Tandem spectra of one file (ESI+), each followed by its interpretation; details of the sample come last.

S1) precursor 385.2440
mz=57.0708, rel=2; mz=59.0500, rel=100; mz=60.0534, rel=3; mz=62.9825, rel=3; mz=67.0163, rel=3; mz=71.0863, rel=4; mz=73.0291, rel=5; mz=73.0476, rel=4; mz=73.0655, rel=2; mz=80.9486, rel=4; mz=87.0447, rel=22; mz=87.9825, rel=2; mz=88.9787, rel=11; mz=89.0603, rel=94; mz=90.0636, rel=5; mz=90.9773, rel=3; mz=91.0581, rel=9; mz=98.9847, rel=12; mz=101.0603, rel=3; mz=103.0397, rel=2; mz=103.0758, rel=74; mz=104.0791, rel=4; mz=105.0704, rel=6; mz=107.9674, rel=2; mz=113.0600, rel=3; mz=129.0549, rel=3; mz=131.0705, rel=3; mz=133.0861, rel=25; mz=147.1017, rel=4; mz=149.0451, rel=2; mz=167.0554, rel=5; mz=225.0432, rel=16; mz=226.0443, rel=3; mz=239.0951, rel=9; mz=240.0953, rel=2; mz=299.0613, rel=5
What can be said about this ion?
Tentative composition C17H37O9+. (p = 0.56). It comes off at 132 s.
Structure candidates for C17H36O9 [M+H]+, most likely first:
  COCCOCCOCCOCCOCCOCCOCCOCCO (0.23)
  something else (0.77)
Assigned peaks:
  59.0500 C3H7O+
  73.0291 C3H5O2+
  87.0447 C4H7O2+
  89.0603 C4H9O2+
  103.0758 C5H11O2+
  105.0704 C8H9+
  147.1017 C7H15O3+
  167.0554 C5H11O6+

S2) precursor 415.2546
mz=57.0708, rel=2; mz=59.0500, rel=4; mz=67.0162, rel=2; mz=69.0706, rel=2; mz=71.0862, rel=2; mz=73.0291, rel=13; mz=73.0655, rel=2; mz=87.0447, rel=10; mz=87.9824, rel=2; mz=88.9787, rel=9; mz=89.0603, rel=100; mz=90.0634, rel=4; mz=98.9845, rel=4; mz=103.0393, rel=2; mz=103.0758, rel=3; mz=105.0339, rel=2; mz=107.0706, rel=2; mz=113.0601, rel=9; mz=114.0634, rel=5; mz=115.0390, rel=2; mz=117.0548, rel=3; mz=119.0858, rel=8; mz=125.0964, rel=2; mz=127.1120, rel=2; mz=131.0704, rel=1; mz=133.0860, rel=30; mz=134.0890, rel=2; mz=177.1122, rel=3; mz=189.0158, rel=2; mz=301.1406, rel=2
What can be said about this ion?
Tentative composition C18H39O10+. (p = 0.53). It comes off at 130 s.
Structure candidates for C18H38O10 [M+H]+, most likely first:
  Nonaethylene glycol, OCCOCCOCCOCCOCCOCCOCCOCCOCCO (0.27)
  something else (0.73)
Assigned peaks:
  73.0291 C3H5O2+
  87.0447 C4H7O2+
  89.0603 C4H9O2+
  113.0601 C6H9O2+
  119.0858 C9H11+

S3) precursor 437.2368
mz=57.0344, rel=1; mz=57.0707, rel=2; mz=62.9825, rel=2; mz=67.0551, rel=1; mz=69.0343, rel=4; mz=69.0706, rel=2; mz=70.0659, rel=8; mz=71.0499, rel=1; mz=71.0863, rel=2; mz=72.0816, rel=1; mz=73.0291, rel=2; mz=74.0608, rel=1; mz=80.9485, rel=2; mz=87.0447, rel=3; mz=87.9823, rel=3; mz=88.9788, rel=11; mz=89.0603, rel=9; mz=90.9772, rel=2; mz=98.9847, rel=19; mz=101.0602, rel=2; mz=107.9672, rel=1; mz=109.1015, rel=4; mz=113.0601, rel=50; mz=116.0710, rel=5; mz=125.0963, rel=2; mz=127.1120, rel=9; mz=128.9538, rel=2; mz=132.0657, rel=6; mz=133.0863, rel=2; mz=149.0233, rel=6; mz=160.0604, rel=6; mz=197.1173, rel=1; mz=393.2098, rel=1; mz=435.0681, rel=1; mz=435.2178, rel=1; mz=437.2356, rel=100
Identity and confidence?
Small ions: 132.0657 C5H10NO3+, 116.0710 C5H10NO2+, 89.0603 C4H9O2+, 87.0447 C4H7O2+, 70.0659 C4H8N+. Often a marker: 89.0603 (polyethylene glycol unit), 70.0659 (proline immonium); isomers are possible. It comes off at 129 s.

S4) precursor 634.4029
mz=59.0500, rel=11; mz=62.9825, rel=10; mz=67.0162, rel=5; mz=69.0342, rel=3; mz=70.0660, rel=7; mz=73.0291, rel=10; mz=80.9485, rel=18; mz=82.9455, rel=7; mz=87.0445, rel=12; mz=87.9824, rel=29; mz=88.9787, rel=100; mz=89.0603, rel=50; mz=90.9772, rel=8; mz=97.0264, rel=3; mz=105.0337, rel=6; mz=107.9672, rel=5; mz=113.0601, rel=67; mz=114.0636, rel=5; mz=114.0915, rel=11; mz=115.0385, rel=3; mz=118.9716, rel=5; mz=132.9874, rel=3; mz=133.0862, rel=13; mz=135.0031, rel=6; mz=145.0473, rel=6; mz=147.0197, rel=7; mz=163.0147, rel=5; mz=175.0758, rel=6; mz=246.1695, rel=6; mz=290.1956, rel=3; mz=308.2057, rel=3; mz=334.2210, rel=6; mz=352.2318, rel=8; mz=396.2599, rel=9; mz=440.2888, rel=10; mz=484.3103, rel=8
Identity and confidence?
Small ions: 89.0603 C4H9O2+, 87.0445 C4H7O2+, 73.0291 C3H5O2+, 70.0660 C4H8N+, 59.0500 C3H7O+. Often a marker: 89.0603 (polyethylene glycol unit); isomers are possible. It comes off at 127 s.

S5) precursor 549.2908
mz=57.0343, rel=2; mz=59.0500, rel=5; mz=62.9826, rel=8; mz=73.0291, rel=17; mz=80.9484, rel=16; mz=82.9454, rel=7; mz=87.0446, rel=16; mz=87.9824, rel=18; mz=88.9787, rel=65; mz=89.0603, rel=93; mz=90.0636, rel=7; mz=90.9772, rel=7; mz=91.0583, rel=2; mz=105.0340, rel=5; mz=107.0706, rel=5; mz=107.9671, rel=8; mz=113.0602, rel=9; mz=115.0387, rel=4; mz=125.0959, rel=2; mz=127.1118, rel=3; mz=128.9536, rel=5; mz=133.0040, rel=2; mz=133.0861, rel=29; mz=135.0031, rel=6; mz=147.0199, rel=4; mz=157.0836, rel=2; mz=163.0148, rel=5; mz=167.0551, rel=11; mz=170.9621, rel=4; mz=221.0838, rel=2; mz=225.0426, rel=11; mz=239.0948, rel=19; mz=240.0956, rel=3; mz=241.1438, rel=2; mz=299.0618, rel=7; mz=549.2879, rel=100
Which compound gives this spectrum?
Tentative composition C24H46NaO12+. This ion alone may not settle the call. (p = 0.63). It comes off at 126 s.
Assigned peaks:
  59.0500 C3H7O+
  73.0291 C3H5O2+
  87.0446 C4H7O2+
  89.0603 C4H9O2+
  105.0340 C7H5O+
  107.0706 C4H11O3+
  113.0602 C6H9O2+
  167.0551 C5H11O6+
  225.0426 C10H9O6+
  239.0948 C12H15O5+
  549.2879 C24H46NaO12+ precursor

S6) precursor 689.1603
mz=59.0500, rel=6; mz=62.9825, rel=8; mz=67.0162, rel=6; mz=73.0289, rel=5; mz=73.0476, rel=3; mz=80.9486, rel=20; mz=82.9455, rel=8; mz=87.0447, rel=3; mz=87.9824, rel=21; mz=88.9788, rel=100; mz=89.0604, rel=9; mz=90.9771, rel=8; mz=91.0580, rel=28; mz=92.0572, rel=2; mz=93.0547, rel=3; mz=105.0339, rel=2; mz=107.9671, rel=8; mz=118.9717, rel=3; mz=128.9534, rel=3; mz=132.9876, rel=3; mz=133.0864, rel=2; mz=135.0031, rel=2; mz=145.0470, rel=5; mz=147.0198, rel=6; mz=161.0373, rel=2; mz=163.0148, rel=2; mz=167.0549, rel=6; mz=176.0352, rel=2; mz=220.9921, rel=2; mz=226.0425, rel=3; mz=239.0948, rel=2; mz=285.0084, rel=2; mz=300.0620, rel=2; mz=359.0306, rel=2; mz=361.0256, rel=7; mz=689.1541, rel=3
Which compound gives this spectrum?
Small ions: 89.0604 C4H9O2+, 73.0289 C3H5O2+, 59.0500 C3H7O+. It comes off at 132 s.

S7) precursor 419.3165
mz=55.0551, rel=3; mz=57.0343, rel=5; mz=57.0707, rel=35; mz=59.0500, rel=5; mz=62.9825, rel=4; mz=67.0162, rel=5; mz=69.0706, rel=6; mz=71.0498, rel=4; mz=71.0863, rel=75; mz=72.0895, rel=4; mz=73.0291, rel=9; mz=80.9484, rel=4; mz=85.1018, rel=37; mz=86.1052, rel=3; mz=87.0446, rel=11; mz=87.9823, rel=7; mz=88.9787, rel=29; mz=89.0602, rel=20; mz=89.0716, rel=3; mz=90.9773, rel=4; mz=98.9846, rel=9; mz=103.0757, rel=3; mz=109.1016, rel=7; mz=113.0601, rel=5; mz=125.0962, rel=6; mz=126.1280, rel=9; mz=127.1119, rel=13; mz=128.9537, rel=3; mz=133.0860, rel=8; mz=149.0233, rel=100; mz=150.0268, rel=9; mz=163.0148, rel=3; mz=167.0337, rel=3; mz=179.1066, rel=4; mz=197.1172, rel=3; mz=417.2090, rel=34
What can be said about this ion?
Small ions: 126.1280 C8H16N+, 89.0602 C4H9O2+, 87.0446 C4H7O2+, 85.1018 C6H13+, 73.0291 C3H5O2+, 71.0863 C5H11+, 69.0706 C5H9+, 57.0707 C4H9+. Often a marker: 89.0602 (polyethylene glycol unit); isomers are possible. Tentative formulas, best first: C26H43O4+ (score 0.36, explains 73%). It comes off at 130 s.

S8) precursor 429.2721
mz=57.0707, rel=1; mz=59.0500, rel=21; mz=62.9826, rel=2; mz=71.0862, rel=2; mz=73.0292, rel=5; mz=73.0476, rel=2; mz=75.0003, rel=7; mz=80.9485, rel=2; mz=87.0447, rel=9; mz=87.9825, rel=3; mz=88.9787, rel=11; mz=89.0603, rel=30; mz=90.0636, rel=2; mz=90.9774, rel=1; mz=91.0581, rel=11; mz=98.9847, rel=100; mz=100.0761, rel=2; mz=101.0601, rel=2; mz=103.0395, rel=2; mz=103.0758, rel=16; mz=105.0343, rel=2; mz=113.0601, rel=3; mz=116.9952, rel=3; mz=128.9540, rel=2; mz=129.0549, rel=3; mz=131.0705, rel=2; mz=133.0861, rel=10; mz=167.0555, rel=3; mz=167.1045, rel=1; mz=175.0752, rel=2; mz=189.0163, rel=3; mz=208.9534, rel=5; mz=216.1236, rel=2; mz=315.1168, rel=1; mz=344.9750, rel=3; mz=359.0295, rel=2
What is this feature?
Small ions: 89.0603 C4H9O2+, 87.0447 C4H7O2+, 73.0292 C3H5O2+, 59.0500 C3H7O+. Often a marker: 89.0603 (polyethylene glycol unit); isomers are possible. It comes off at 130 s.

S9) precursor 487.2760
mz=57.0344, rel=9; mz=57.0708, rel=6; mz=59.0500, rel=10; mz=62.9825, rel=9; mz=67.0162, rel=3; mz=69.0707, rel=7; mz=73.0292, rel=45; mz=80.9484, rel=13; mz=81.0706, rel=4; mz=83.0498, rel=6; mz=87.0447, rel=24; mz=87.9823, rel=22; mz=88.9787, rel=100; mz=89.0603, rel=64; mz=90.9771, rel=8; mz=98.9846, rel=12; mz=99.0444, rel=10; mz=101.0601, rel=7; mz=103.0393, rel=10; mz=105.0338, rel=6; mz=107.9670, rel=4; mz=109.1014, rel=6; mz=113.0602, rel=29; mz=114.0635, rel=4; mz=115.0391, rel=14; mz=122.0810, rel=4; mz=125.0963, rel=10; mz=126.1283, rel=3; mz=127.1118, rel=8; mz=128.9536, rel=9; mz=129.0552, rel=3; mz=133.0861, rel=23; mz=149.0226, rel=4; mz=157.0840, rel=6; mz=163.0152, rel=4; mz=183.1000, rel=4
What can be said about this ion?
Small ions: 103.0393 C4H7O3+, 89.0603 C4H9O2+, 87.0447 C4H7O2+, 73.0292 C3H5O2+, 69.0707 C5H9+, 59.0500 C3H7O+, 57.0708 C4H9+, 57.0344 C3H5O+. Often a marker: 89.0603 (polyethylene glycol unit); isomers are possible. It comes off at 128 s.

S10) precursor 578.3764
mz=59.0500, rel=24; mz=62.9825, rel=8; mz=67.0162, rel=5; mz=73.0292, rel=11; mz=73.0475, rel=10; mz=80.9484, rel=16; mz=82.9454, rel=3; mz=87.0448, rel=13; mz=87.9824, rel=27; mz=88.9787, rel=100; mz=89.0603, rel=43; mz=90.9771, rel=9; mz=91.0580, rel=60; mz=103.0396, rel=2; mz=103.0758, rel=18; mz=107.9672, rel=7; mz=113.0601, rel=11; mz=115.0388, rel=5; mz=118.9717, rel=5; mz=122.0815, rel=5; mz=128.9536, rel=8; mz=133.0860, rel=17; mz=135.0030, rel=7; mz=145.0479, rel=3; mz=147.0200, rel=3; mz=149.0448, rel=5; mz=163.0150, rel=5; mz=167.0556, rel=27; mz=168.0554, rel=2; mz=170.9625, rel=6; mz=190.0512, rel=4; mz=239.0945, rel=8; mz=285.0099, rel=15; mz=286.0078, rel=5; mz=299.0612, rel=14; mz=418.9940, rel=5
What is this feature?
Tentative composition C25H56NO13+. Some main peaks are unassigned, so the spectrum may be mixed. It comes off at 129 s.

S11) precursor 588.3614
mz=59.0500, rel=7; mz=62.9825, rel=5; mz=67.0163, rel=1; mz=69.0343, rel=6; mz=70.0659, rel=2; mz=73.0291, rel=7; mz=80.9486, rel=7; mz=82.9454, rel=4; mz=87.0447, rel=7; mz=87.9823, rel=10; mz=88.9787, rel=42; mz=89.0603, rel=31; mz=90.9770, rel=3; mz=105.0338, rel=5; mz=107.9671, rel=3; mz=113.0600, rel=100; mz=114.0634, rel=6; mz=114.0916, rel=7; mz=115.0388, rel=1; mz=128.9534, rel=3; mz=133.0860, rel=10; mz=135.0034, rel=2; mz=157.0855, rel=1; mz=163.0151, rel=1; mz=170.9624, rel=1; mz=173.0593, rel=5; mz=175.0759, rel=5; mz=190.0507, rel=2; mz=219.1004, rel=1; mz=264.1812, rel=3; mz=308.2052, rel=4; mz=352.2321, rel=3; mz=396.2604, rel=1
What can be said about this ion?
Small ions: 89.0603 C4H9O2+, 87.0447 C4H7O2+, 73.0291 C3H5O2+, 59.0500 C3H7O+. Often a marker: 89.0603 (polyethylene glycol unit); isomers are possible. It comes off at 132 s.

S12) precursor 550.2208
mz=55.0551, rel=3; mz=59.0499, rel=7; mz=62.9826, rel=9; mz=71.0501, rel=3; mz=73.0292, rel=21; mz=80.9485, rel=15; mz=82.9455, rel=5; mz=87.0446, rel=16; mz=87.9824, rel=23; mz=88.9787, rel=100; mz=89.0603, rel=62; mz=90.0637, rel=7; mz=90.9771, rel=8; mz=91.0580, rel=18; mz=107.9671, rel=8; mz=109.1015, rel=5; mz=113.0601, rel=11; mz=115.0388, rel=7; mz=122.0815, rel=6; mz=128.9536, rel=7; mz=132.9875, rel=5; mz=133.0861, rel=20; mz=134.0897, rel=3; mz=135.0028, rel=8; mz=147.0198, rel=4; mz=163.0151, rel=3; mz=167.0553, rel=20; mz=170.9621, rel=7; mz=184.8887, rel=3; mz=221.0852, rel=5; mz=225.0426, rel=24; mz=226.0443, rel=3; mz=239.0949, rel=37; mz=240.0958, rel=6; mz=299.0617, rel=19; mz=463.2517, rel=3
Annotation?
Small ions: 122.0815 C4H12NO3+, 89.0603 C4H9O2+, 87.0446 C4H7O2+, 73.0292 C3H5O2+, 59.0499 C3H7O+. Often a marker: 89.0603 (polyethylene glycol unit); isomers are possible. It comes off at 122 s.

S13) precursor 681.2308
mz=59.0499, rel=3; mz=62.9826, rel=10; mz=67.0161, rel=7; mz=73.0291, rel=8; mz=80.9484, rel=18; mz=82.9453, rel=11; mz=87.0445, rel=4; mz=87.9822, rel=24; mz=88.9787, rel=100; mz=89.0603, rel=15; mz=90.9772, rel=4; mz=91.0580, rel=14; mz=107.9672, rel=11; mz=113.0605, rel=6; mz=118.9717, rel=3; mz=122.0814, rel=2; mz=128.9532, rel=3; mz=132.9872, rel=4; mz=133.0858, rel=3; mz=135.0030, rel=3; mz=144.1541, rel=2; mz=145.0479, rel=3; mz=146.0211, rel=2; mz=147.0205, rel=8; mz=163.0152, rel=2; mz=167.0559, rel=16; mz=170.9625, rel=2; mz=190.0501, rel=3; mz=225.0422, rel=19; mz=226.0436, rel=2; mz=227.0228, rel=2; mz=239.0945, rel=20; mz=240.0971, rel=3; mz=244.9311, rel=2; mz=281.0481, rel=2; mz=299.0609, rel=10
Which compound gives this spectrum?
Small ions: 89.0603 C4H9O2+, 73.0291 C3H5O2+. It comes off at 124 s.

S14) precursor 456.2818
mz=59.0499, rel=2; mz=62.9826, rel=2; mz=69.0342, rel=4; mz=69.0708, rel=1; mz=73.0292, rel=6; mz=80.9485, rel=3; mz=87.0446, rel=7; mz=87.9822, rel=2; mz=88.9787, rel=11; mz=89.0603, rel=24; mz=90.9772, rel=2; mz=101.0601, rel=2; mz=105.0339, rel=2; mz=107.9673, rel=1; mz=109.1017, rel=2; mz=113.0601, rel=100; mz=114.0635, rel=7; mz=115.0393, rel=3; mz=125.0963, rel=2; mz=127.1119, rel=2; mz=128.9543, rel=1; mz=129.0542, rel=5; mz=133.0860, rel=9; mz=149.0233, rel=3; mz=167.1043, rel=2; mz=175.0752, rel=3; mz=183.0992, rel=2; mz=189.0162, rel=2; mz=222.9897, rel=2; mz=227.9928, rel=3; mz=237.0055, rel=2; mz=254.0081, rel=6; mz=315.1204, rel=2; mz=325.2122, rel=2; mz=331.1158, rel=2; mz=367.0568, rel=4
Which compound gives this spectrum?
Tentatively C=C(C)C(=O)OCCOCCOCCOCCOCCOCCOCCOCCO or a related isomer (C20H38O10, [M+NH4]+). (p = 0.50). It comes off at 128 s.
Structure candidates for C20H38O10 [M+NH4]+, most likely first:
  C=C(C)C(=O)OCCOCCOCCOCCOCCOCCOCCOCCO (0.36)
  C#COCCOCCOCCOCCOCCOCCOCCOCCOCCO (0.04)
  something else (0.60)
Assigned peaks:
  73.0292 C3H5O2+
  87.0446 C4H7O2+
  89.0603 C4H9O2+
  113.0601 C6H9O2+
  129.0542 C6H9O3+

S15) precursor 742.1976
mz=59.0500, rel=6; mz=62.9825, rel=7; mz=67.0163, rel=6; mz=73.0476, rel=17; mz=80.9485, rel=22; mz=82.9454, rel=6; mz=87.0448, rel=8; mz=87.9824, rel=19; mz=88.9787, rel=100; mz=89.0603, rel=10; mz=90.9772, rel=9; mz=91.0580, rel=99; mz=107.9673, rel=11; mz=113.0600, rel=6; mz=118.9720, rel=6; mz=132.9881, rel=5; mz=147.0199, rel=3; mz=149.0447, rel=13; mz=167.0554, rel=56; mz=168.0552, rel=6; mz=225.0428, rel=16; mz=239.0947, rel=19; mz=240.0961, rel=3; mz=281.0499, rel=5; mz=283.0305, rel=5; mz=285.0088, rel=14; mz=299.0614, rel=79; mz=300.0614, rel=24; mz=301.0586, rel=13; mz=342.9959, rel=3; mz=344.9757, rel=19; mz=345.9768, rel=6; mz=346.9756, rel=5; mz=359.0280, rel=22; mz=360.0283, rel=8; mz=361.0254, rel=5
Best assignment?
Small ions: 89.0603 C4H9O2+, 87.0448 C4H7O2+, 59.0500 C3H7O+. It comes off at 126 s.

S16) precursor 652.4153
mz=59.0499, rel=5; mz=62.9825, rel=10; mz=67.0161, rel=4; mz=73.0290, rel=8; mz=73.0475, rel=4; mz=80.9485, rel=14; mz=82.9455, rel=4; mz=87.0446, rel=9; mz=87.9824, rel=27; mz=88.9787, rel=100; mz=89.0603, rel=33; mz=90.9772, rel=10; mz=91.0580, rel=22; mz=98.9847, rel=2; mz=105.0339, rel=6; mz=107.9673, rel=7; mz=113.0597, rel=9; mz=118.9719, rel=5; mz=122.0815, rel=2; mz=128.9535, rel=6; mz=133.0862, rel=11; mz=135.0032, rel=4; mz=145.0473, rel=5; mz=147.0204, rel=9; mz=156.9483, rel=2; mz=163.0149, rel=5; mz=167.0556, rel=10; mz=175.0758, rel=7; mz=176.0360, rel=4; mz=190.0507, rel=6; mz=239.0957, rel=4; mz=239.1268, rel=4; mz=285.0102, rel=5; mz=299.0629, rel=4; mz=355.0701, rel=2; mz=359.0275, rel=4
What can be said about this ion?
Small ions: 89.0603 C4H9O2+, 87.0446 C4H7O2+, 73.0290 C3H5O2+, 59.0499 C3H7O+. Often a marker: 89.0603 (polyethylene glycol unit); isomers are possible. It comes off at 131 s.

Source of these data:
Organism: Theonella swinhoei
Acquired on: Q Exactive
Strain: yellow chemotype
Title: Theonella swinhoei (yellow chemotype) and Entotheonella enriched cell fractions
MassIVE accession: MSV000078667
